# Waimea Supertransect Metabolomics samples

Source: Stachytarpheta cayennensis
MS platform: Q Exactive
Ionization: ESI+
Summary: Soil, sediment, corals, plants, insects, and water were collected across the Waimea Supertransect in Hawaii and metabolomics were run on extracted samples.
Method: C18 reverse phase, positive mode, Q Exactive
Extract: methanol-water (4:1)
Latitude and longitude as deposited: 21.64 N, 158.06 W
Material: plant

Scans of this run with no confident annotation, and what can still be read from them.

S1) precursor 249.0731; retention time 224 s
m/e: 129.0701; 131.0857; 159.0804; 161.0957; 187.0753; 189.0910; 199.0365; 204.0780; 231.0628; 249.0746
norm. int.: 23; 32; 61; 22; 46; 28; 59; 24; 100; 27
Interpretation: Tentatively Genipin, COC(=O)C1=COC(O)C2C(CO)=CCC12 (C11H14O5, [M+Na]+). Class: Prenol lipids. A better scan would help confirm this.
Chance of each structure for C11H14O5 [M+Na]+: 54% Genipin, COC(=O)C1=COC(O)C2C(CO)=CCC12 | 6% COC(=O)C1=C2CCC(C)=C2C(O)OC1O | 40% other
Peaks: m/z 129.0701 C10H9+ | m/z 131.0857 C10H11+ | m/z 231.0628 C11H12NaO4+ loss of H2O | m/z 249.0746 C11H14NaO5+ precursor

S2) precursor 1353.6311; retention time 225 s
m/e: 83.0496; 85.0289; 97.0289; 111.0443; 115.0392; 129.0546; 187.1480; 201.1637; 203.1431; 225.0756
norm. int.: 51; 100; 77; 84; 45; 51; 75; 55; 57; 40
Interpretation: Ion formula probably C63H101O31+.
Peaks: m/z 83.0496 C5H7O+ | m/z 85.0289 C4H5O2+ | m/z 97.0289 C5H5O2+ | m/z 111.0443 C6H7O2+ | m/z 115.0392 C5H7O3+ | m/z 129.0546 C6H9O3+ | m/z 187.1480 C14H19+ | m/z 201.1637 C15H21+ | m/z 203.1431 C14H19O+ | m/z 225.0756 C11H13O5+

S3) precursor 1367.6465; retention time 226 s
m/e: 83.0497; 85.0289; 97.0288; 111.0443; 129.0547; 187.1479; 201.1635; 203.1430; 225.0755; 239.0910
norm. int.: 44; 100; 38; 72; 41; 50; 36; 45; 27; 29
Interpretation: Ion formula probably C64H103O31+.
Peaks: m/z 83.0497 C5H7O+ | m/z 85.0289 C4H5O2+ | m/z 97.0288 C5H5O2+ | m/z 111.0443 C6H7O2+ | m/z 129.0547 C6H9O3+ | m/z 187.1479 C14H19+ | m/z 201.1635 C15H21+ | m/z 203.1430 C14H19O+ | m/z 225.0755 C11H13O5+ | m/z 239.0910 C12H15O5+

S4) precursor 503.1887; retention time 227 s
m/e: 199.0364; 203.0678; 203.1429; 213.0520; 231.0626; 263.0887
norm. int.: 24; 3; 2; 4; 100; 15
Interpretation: Ion formula probably C24H32NaO10+.
Peaks: m/z 199.0364 C10H8NaO3+ | m/z 213.0520 C11H10NaO3+ | m/z 231.0626 C11H12NaO4+ | m/z 263.0887 C12H16NaO5+

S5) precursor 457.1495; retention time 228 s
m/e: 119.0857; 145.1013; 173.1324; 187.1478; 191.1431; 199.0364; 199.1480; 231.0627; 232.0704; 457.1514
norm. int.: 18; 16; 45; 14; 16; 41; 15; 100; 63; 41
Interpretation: Low-mass fragments fit 173.1324 C13H17+, 145.1013 C11H13+, 119.0857 C9H11+.

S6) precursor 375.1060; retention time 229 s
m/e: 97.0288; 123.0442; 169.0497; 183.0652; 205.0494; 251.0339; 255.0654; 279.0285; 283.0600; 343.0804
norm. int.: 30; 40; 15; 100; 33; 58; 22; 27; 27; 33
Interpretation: Ion C19H19O8+, likely [M+H]+ of C19H18O8; structure open.
Peaks: m/z 97.0288 C5H5O2+ | m/z 123.0442 C7H7O2+ | m/z 169.0497 C8H9O4+ | m/z 183.0652 C9H11O4+ | m/z 205.0494 C11H9O4+ | m/z 255.0654 C15H11O4+ | m/z 283.0600 C16H11O5+ loss of C3H8O3

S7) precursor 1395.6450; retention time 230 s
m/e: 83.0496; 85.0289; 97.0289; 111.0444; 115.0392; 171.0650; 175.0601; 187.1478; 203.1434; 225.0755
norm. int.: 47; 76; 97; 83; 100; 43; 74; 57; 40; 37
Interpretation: Low-mass fragments fit 115.0392 C5H7O3+, 111.0444 C6H7O2+, 97.0289 C5H5O2+, 85.0289 C4H5O2+, 83.0496 C5H7O+.

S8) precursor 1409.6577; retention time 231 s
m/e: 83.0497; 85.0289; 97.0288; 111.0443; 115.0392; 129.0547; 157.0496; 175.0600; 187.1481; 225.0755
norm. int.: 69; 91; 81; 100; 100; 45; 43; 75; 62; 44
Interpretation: Low-mass fragments fit 157.0496 C7H9O4+, 129.0547 C6H9O3+, 115.0392 C5H7O3+, 111.0443 C6H7O2+, 97.0288 C5H5O2+, 85.0289 C4H5O2+, 83.0497 C5H7O+.

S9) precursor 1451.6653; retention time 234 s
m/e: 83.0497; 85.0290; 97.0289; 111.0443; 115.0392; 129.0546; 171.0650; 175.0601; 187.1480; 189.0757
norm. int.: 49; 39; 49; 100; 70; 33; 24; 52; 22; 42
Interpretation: Low-mass fragments fit 129.0546 C6H9O3+, 115.0392 C5H7O3+, 111.0443 C6H7O2+, 97.0289 C5H5O2+, 85.0290 C4H5O2+, 83.0497 C5H7O+.

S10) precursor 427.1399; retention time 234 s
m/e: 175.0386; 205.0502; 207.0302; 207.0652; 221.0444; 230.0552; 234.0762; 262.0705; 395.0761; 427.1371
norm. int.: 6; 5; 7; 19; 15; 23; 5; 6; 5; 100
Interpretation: Reads as calcium adduct ion (CaC18H26N3O5Na+).

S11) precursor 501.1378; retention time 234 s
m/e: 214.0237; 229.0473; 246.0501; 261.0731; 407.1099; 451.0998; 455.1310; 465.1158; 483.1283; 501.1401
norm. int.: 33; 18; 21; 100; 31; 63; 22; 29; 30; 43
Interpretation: Neutral losses: H2O to 483.1283. Candidate ion formulas, none certain: C23H26NaO11+ (92% of fragment height).

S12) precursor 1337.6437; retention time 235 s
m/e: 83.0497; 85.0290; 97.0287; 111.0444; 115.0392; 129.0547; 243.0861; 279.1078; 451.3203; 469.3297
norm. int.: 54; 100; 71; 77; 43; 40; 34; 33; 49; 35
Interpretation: Low-mass fragments fit 129.0547 C6H9O3+, 115.0392 C5H7O3+, 111.0444 C6H7O2+, 97.0287 C5H5O2+, 85.0290 C4H5O2+, 83.0497 C5H7O+.

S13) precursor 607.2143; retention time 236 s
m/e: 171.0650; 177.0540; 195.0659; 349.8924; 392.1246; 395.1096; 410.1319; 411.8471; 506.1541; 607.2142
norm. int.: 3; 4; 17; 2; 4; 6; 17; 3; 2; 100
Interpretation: Ion C31H36NaO11+, likely [M+Na]+ of C31H36O11; structure open.
Chance of each structure for C31H36O11 [M+Na]+: 29% buddlenol B, COc1cc(C(O)C(CO)Oc2c(OC)cc(C3Oc4c(OC)cc(C=CCO)cc4C3CO)cc2OC)ccc1O | 9% Hedyotol C, COc1cc(C(O)C(CO)Oc2c(OC)cc(C3OCC4C(c5ccc(O)c(OC)c5)OCC34)cc2OC)ccc1O | 62% other
Peaks: m/z 171.0650 C8H11O4+ | m/z 177.0540 C10H9O3+ | m/z 195.0659 C10H11O4+ | m/z 392.1246 C21H21NaO6+• | m/z 395.1096 C20H20NaO7+ | m/z 506.1541 C26H27NaO9+• | m/z 607.2142 C31H36NaO11+ precursor

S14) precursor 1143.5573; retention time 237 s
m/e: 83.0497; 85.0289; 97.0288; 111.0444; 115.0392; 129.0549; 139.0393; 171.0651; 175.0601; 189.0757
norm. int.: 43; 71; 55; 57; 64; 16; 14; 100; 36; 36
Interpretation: Ion formula probably C56H87O24+. Class: Prenol lipids.
Peaks: m/z 83.0497 C5H7O+ | m/z 85.0289 C4H5O2+ | m/z 97.0288 C5H5O2+ | m/z 111.0444 C6H7O2+ | m/z 115.0392 C5H7O3+ | m/z 129.0549 C6H9O3+ | m/z 139.0393 C7H7O3+ | m/z 171.0651 C8H11O4+ | m/z 175.0601 C7H11O5+ | m/z 189.0757 C8H13O5+

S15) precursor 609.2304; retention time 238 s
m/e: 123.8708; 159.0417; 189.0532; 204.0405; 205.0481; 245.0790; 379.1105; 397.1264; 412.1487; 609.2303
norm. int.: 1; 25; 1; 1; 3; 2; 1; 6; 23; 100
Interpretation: Tentatively COc1cc(CC2COC(c3cc(OC)c(OC(CO)C(O)c4ccc(O)c(OC)c4)c(OC)c3)C2CO)ccc1O or a related isomer (C31H38O11, [M+Na]+).
Chance of each structure for C31H38O11 [M+Na]+: 25% COc1cc(CC2COC(c3cc(OC)c(OC(CO)C(O)c4ccc(O)c(OC)c4)c(OC)c3)C2CO)ccc1O | 24% COc1cc(C(O)C(CO)Oc2c(OC)cc(C3Oc4c(OC)cc(CCCO)cc4C3CO)cc2OC)ccc1O | 51% other
Peaks: m/z 159.0417 C8H8NaO2+ | m/z 189.0532 C9H10NaO3+ | m/z 205.0481 C9H10NaO4+ | m/z 245.0790 C12H14NaO4+ | m/z 397.1264 C20H22NaO7+ | m/z 412.1487 C21H25NaO7+• | m/z 609.2303 C31H38NaO11+ precursor

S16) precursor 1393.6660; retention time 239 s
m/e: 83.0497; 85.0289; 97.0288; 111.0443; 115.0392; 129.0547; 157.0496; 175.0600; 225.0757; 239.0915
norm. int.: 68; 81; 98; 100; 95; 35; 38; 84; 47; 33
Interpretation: Ion formula probably C66H105O31+.
Peaks: m/z 83.0497 C5H7O+ | m/z 85.0289 C4H5O2+ | m/z 97.0288 C5H5O2+ | m/z 111.0443 C6H7O2+ | m/z 115.0392 C5H7O3+ | m/z 129.0547 C6H9O3+ | m/z 157.0496 C7H9O4+ | m/z 175.0600 C7H11O5+ | m/z 225.0757 C11H13O5+ | m/z 239.0915 C12H15O5+

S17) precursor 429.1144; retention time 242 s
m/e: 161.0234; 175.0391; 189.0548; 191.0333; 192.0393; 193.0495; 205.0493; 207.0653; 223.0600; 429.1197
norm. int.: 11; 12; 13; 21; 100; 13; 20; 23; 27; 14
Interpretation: Candidate ion formulas, none certain: C20H22NaO9+ (86% of fragment height).

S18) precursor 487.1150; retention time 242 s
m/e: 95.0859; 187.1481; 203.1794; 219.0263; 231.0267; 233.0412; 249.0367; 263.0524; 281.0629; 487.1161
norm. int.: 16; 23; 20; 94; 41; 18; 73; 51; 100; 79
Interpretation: Low-mass fragments fit 95.0859 C7H11+.

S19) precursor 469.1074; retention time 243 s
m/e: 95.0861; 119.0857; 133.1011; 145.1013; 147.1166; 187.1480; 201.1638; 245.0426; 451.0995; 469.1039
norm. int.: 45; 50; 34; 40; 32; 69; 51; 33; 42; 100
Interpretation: Low-mass fragments fit 147.1166 C11H15+, 145.1013 C11H13+, 133.1011 C10H13+, 119.0857 C9H11+, 95.0861 C7H11+. Candidate ion formulas, none certain: C15H27NaO13P+ (91% of fragment height).

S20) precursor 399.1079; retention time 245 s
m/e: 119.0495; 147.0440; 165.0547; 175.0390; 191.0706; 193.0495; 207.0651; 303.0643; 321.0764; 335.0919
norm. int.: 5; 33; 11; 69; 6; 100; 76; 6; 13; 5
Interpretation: Ion formula probably C21H19O8+.
Peaks: m/z 119.0495 C8H7O+ | m/z 147.0440 C9H7O2+ | m/z 165.0547 C9H9O3+ | m/z 175.0390 C10H7O3+ | m/z 191.0706 C11H11O3+ | m/z 193.0495 C10H9O4+ | m/z 207.0651 C11H11O4+ | m/z 321.0764 C19H13O5+ loss of C2H6O3 | m/z 335.0919 C20H15O5+ loss of CH2O2 + H2O

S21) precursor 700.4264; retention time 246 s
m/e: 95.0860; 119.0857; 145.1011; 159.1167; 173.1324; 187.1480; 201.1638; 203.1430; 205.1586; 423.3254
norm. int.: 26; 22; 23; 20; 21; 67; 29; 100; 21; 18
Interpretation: [M+NH4]+ of C36H58O12; probably CC1(C)CCC2(C(=O)OC3OC(CO)C(O)C(O)C3O)CCC3(C)C(=CCC4C5(C)CC(O)C(O)C(CO)(CO)C5CCC43C)C2C1O or a near isomer.
Peaks: m/z 95.0860 C7H11+ | m/z 119.0857 C9H11+ | m/z 145.1011 C11H13+ | m/z 159.1167 C12H15+ | m/z 173.1324 C13H17+ | m/z 187.1480 C14H19+ | m/z 201.1638 C15H21+ | m/z 203.1430 C14H19O+ | m/z 205.1586 C14H21O+

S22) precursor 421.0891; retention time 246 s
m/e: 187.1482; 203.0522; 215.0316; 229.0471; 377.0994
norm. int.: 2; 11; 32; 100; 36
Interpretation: Ion formula probably C21H18NaO8+. Another ion of the same compound would help confirm this.
Peaks: m/z 215.0316 C10H8NaO4+ | m/z 229.0471 C11H10NaO4+ | m/z 377.0994 C20H18NaO6+ loss of CO2

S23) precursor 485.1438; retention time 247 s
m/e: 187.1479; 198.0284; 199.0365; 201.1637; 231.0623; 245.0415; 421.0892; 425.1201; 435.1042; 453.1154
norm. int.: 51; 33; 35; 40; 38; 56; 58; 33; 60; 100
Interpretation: No annotation.

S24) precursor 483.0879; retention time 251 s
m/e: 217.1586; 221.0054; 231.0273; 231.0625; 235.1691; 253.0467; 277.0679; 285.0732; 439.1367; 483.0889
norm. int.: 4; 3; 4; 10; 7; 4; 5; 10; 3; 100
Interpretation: Ion C22H20NaO11+, likely [M+Na]+ of C22H20O11; structure open. Another ion of the same compound would help confirm this.
Peaks: m/z 221.0054 C8H6NaO6+ | m/z 231.0273 C10H8NaO5+ | m/z 231.0625 C11H12NaO4+ | m/z 253.0467 C13H10NaO4+ | m/z 277.0679 C12H14NaO6+ | m/z 285.0732 C14H14NaO5+ | m/z 483.0889 C22H20NaO11+ precursor

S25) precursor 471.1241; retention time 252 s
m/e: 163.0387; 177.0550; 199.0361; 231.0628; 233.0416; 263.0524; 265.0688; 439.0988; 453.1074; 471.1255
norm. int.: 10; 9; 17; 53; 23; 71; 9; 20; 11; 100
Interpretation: Neutral losses: CH4O to 439.0988.

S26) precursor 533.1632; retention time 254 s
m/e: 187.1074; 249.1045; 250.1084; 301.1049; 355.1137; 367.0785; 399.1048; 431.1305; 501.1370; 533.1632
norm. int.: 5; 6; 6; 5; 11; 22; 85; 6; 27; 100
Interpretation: Ion formula probably C24H30NaO12+.
Peaks: m/z 301.1049 C15H18NaO5+ | m/z 367.0785 C18H16NaO7+ | m/z 399.1048 C19H20NaO8+ | m/z 501.1370 C23H26NaO11+ loss of CH4O | m/z 533.1632 C24H30NaO12+ precursor

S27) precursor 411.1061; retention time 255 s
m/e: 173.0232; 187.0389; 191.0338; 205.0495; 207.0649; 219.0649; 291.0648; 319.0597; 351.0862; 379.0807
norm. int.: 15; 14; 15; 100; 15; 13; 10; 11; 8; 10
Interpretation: Ion formula probably C22H19O8+.
Peaks: m/z 187.0389 C11H7O3+ | m/z 191.0338 C10H7O4+ | m/z 205.0495 C11H9O4+ | m/z 207.0649 C11H11O4+ | m/z 219.0649 C12H11O4+ | m/z 291.0648 C18H11O4+ | m/z 319.0597 C19H11O5+ loss of C3H8O3 | m/z 351.0862 C20H15O6+ loss of C2H4O2

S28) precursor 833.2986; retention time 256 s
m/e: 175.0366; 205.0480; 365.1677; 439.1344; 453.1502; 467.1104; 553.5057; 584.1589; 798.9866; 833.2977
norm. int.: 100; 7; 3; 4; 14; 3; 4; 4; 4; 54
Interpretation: Ion C42H50NaO16+, likely [M+Na]+ of C42H50O16; structure open.
Chance of each structure for C42H50O16 [M+Na]+: 22% COc1cc(C(O)C(CO)Oc2c(OC)cc(C3OCC4C(c5cc(OC)c(OC(CO)C(O)c6ccc(O)c(OC)c6)c(OC)c5)OCC34)cc2OC)ccc1O | 6% COc1cc(C(O)C(CO)Oc2ccc(C(O)C(CO)Oc3c(OC)cc(C4OCC5C(c6cc(OC)c(O)c(OC)c6)OCC45)cc3OC)cc2OC)ccc1O | 5% COc1cc(C(O)C(CO)Oc2c(OC)cc(C(O)C(CO)Oc3c(OC)cc(C4Oc5c(OC)cc(C=CCO)cc5C4CO)cc3OC)cc2OC)ccc1O | 4% COc1cc(C(O)C(CO)Oc2c(OC)cc(C3OCC4C(c5cc(OC)c(OC(CO)C(O)c6cccc(O)c6OC)c(OC)c5)OCC34)cc2OC)ccc1O | 63% other
Peaks: m/z 175.0366 C8H8NaO3+ | m/z 205.0480 C9H10NaO4+ | m/z 439.1344 C31H19O3+ | m/z 453.1502 C32H21O3+ | m/z 833.2977 C42H50NaO16+ precursor

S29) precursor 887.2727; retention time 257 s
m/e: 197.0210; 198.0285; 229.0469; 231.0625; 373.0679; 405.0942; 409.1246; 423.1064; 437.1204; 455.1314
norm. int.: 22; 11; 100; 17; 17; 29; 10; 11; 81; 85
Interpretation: Ion formula probably C44H48NaO18+.
Peaks: m/z 197.0210 C10H6NaO3+ | m/z 198.0285 C10H7NaO3+• | m/z 229.0469 C11H10NaO4+ | m/z 231.0625 C11H12NaO4+ | m/z 373.0679 C20H14NaO6+ | m/z 405.0942 C21H18NaO7+ | m/z 423.1064 C21H20NaO8+ | m/z 437.1204 C22H22NaO8+ | m/z 455.1314 C22H24NaO9+

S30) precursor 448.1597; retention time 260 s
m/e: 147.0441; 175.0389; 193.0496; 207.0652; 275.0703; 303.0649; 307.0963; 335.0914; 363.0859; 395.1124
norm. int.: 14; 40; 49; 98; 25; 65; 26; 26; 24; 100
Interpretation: Ion formula probably C22H26NO9+. Another ion of the same compound would help confirm this.
Peaks: m/z 147.0441 C9H7O2+ | m/z 175.0389 C10H7O3+ | m/z 193.0496 C10H9O4+ | m/z 207.0652 C11H11O4+ | m/z 303.0649 C19H11O4+ | m/z 307.0963 C19H15O4+ | m/z 335.0914 C20H15O5+ | m/z 363.0859 C21H15O6+ loss of CH11NO3 | m/z 395.1124 C22H19O7+ loss of 2 H2O + NH3
